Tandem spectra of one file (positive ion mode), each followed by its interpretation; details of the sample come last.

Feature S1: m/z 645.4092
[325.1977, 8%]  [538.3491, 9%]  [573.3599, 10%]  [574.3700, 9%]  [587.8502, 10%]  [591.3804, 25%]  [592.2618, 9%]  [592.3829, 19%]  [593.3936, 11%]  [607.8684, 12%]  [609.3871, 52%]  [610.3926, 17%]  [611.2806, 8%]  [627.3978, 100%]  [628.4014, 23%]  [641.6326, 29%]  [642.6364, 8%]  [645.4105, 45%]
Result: Best ion formula, uncertain: C36H57N2O8+. tR 3.0 min.

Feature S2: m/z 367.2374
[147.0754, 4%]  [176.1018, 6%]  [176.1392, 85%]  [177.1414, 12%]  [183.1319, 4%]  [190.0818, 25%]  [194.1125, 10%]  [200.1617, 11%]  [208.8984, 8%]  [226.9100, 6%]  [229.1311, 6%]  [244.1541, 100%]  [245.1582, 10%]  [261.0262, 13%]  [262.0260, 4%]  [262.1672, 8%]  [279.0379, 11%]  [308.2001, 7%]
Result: Best ion formula, uncertain: C23H31N2O2+. Much of the strong signal is not assigned to this ion. tR 5.9 min.

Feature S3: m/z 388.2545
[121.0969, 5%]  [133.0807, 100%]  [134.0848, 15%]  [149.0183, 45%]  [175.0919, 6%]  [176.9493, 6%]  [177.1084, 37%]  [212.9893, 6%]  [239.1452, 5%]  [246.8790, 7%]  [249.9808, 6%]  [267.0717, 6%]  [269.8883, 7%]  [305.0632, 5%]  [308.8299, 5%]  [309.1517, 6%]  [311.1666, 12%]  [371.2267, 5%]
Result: Best ion formula, uncertain: C16H38NO9+. Much of the strong signal is not assigned to this ion. tR 3.0 min.

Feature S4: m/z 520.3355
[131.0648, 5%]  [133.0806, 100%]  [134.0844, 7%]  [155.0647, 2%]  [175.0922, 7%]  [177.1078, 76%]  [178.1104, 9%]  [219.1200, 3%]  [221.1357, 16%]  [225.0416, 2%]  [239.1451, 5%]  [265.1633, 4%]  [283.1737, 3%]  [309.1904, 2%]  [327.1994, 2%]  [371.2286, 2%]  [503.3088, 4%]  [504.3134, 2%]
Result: The ion is C22H50NO12+. This scan alone may not settle the call. Much of the strong signal is not assigned to this ion. tR 4.6 min.

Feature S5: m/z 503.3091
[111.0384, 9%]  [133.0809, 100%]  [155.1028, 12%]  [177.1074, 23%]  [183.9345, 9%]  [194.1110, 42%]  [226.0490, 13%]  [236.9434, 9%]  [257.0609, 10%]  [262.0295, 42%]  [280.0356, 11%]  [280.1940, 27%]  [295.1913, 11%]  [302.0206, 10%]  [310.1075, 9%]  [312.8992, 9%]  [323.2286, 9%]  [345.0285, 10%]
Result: Best ion formula, uncertain: C22H47O12+. Much of the strong signal is not assigned to this ion. tR 4.6 min.

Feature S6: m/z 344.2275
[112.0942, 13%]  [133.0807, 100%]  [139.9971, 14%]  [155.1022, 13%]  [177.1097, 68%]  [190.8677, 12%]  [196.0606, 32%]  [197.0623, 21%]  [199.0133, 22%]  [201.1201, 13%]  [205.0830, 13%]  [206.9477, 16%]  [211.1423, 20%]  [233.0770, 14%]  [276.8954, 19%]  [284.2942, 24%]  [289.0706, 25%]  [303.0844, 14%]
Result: Best ion formula, uncertain: C14H34NO8+. Much of the strong signal is not assigned to this ion. tR 2.1 min.

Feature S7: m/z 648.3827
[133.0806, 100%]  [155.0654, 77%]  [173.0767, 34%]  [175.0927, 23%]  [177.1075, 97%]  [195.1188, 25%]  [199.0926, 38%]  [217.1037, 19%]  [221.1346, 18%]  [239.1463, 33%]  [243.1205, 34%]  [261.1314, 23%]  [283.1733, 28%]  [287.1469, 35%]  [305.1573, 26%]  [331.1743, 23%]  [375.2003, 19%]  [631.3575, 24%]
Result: The ion is C28H58NO15+. This scan alone may not settle the call. Much of the strong signal is not assigned to this ion. tR 4.9 min.

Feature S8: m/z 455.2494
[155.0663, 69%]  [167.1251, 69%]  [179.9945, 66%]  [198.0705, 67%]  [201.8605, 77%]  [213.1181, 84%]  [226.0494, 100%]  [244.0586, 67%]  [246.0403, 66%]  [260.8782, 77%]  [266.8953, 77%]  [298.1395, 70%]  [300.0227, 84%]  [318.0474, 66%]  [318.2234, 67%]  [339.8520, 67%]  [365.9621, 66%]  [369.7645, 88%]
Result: Best ion formula, uncertain: C20H39O11+. Another ion of the same compound would help confirm this. Much of the strong signal is not assigned to this ion. tR 3.8 min.

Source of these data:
Source: Aspergillus oryzae
Mass spectrometer: impact II
Medium: AF6
Strain: RIB40
Project: Aspergillus oryzae RIB40 in different media
